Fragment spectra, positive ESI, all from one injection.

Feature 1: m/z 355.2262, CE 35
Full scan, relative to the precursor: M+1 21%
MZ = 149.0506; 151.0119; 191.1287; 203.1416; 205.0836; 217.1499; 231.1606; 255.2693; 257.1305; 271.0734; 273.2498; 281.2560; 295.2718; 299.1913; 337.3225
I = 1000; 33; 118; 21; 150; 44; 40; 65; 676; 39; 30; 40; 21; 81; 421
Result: Best ion formula, uncertain: C23H31O3+. This scan alone may not settle the call. Much of the strong signal is not assigned to this ion. Elutes at 82.9 min.

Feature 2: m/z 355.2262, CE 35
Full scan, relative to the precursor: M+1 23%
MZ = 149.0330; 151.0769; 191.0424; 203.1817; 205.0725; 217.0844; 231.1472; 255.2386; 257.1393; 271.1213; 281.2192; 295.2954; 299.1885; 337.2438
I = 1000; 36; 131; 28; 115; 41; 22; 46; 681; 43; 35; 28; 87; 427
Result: Best ion formula, uncertain: C23H31O3+. This scan alone may not settle the call. Much of the strong signal is not assigned to this ion. Elutes at 82.8 min.

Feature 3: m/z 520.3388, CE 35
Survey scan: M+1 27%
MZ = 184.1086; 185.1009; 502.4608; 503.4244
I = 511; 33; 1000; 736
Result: Best ion formula, uncertain: C26H51NO7P+. This scan alone may not settle the call. Much of the strong signal is not assigned to this ion. Elutes at 82.9 min.

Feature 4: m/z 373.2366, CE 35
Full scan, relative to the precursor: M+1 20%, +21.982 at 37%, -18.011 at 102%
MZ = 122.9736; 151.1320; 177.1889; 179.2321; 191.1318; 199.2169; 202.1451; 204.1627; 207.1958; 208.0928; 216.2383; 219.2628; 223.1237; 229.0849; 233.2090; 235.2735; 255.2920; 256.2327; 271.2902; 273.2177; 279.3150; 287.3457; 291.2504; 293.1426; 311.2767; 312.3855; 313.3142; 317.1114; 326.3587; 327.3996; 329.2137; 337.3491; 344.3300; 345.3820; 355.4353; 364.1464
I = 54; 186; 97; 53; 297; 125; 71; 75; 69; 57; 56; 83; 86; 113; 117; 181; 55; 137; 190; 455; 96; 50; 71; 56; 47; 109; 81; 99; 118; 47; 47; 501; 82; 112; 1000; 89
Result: Best ion formula, uncertain: C23H33O4+. This ion alone may not settle the call. Much of the strong signal is not assigned to this ion. Elutes at 82.8 min.

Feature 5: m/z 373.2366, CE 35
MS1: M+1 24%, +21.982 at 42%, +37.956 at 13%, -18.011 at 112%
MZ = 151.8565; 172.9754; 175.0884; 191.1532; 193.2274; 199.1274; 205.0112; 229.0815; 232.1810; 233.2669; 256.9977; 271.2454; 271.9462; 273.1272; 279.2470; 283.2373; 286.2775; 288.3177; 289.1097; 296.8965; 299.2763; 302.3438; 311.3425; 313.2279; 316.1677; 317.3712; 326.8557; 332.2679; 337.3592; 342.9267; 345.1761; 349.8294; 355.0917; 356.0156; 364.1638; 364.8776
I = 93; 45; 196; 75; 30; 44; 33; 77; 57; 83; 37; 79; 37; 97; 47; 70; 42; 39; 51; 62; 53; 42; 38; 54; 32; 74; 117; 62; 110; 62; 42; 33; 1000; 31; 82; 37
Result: Best ion formula, uncertain: C23H33O4+. This ion alone may not settle the call. Much of the strong signal is not assigned to this ion. Elutes at 82.9 min.

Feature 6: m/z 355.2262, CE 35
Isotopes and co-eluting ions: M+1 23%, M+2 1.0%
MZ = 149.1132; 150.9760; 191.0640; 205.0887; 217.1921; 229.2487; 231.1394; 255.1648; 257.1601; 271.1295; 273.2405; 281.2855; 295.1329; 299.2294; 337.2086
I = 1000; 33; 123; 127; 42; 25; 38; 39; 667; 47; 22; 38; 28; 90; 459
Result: Best ion formula, uncertain: C23H31O3+. This scan alone may not settle the call. Much of the strong signal is not assigned to this ion. Elutes at 82.9 min.

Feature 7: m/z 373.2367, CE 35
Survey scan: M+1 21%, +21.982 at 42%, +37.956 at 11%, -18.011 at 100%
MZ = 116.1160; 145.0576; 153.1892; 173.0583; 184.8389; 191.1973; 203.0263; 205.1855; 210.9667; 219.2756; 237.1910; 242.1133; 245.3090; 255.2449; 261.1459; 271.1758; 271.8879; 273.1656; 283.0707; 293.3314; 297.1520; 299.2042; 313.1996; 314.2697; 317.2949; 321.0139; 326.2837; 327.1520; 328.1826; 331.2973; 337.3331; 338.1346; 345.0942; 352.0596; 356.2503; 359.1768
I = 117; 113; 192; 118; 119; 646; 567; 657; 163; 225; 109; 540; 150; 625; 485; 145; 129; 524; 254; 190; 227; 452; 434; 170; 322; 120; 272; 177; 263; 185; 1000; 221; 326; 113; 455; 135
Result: Best ion formula, uncertain: C23H33O4+. This ion alone may not settle the call. Much of the strong signal is not assigned to this ion. Elutes at 82.9 min.

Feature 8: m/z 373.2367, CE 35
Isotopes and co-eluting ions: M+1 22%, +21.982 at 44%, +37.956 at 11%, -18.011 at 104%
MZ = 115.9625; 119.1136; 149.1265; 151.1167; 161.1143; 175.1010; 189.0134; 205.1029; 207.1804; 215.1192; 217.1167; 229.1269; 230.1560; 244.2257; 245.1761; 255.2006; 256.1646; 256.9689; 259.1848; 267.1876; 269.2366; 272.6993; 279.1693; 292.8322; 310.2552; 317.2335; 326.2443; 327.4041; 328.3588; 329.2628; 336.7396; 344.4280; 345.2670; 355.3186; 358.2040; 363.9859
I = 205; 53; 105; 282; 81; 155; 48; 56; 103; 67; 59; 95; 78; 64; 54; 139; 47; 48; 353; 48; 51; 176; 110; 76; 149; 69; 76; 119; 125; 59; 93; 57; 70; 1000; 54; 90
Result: Best ion formula, uncertain: C23H33O4+. This ion alone may not settle the call. Much of the strong signal is not assigned to this ion. Elutes at 82.9 min.

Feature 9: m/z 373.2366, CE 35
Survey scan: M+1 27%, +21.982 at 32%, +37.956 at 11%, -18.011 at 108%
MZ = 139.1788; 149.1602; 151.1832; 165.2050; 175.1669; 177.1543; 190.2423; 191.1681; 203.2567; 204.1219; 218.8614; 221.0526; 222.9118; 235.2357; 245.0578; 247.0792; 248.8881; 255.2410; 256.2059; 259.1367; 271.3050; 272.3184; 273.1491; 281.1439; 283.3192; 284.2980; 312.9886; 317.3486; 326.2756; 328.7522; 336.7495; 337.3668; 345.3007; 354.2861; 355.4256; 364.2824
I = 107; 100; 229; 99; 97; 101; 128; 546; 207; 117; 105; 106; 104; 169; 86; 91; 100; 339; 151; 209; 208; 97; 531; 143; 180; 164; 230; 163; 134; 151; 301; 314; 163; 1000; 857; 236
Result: Best ion formula, uncertain: C23H33O4+. This ion alone may not settle the call. Much of the strong signal is not assigned to this ion. Elutes at 82.8 min.

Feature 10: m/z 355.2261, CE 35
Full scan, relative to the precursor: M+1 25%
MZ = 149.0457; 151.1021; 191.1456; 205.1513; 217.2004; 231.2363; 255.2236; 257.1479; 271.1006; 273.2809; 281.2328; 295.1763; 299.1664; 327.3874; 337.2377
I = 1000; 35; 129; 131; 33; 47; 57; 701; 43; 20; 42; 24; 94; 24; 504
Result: Best ion formula, uncertain: C23H31O3+. This scan alone may not settle the call. Much of the strong signal is not assigned to this ion. Elutes at 83.0 min.

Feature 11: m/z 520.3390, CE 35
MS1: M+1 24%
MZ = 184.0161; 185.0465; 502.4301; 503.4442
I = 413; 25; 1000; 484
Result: Best ion formula, uncertain: C26H51NO7P+. This scan alone may not settle the call. Much of the strong signal is not assigned to this ion. Elutes at 82.9 min.

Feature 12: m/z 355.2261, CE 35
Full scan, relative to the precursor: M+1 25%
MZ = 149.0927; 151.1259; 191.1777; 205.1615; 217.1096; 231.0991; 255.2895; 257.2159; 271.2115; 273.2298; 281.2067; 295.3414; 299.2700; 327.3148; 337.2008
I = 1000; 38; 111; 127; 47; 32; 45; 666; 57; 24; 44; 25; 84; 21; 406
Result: Best ion formula, uncertain: C23H31O3+. This scan alone may not settle the call. Much of the strong signal is not assigned to this ion. Elutes at 82.9 min.

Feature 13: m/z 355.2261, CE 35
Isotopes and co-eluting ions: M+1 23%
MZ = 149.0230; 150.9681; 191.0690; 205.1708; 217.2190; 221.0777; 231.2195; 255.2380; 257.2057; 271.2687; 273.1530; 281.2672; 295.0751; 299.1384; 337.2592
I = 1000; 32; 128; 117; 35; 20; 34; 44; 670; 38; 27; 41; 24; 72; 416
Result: Best ion formula, uncertain: C23H31O3+. This scan alone may not settle the call. Much of the strong signal is not assigned to this ion. Elutes at 82.8 min.

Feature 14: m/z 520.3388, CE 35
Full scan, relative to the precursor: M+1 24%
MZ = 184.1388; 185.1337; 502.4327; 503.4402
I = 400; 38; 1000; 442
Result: Best ion formula, uncertain: C26H51NO7P+. This scan alone may not settle the call. Much of the strong signal is not assigned to this ion. Elutes at 82.9 min.

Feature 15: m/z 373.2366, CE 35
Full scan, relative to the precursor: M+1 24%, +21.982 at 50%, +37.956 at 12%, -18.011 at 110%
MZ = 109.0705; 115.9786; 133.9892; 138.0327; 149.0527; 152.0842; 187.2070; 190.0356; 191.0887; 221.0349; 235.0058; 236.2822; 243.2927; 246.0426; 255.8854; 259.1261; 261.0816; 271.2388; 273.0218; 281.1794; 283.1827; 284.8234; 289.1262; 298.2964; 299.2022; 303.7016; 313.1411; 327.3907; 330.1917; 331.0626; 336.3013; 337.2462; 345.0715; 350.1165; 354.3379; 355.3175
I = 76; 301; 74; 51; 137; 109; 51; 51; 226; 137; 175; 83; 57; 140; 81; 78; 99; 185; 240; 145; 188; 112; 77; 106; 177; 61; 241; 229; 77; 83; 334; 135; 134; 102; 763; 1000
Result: Best ion formula, uncertain: C23H33O4+. This ion alone may not settle the call. Much of the strong signal is not assigned to this ion. Elutes at 82.9 min.

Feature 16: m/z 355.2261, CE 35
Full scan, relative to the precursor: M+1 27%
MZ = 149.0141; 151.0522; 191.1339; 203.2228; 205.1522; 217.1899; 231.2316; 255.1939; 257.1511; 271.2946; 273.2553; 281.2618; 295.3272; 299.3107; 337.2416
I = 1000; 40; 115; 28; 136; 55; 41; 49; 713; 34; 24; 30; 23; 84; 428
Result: Best ion formula, uncertain: C23H31O3+. This scan alone may not settle the call. Much of the strong signal is not assigned to this ion. Elutes at 82.8 min.

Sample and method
Listed for the study as a whole: Petroselinum crispum, blank sample
Mass spectrometer: LTQ-FT (Thermo Fisher Scientific)
Sample: treatment: cultivation shelf grown; tissue: shoot; cultivar: Paramount; organism: Petroselinum crispum
Data set: LC-MS analysis of parsley
Accession: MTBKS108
